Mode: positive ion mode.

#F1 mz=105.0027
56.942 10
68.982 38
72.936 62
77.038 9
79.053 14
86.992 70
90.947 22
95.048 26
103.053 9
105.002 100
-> Losses from the precursor: H2O to 86.992, 2 H2O to 68.982. Retention time: 3.1 min.

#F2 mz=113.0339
56.964 11
57.033 11 C3H5O+ loss of CN2O
62.928 30
67.054 29
70.028 100 C3H4NO+ loss of HNCO
71.049 12
80.944 13
96.007 62 C4H2NO2+ loss of NH3
99.003 11
113.034 79 C4H5N2O2+ (precursor)
-> Tentatively Uracil, O=c1cc[nH]c(=O)[nH]1 (C4H4N2O2, [M+H]+). Likely class: Diazines. (p = 0.58). Retention time: 3.1 min.
Candidates for C4H4N2O2 [M+H]+, with the chance of each: Uracil, O=c1cc[nH]c(=O)[nH]1 (58%) | something else (42%)

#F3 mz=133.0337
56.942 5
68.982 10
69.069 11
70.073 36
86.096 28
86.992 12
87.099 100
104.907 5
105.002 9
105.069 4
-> Likely magnesium adduct ion: MgC3H9O4+. A better scan would help confirm this. (p = 0.95). Retention time: 3.1 min.

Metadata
Organism or sample type: Homo sapiens
Instrument: Orbitrap Fusion Lumos
Preparation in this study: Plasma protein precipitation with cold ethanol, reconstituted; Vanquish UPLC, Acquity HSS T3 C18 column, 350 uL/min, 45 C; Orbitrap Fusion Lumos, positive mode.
Method: C18 HSS T3, positive mode
Extract: cold ethanol protein precipitation
Material: plasma (NIST SRM 1950)
Title: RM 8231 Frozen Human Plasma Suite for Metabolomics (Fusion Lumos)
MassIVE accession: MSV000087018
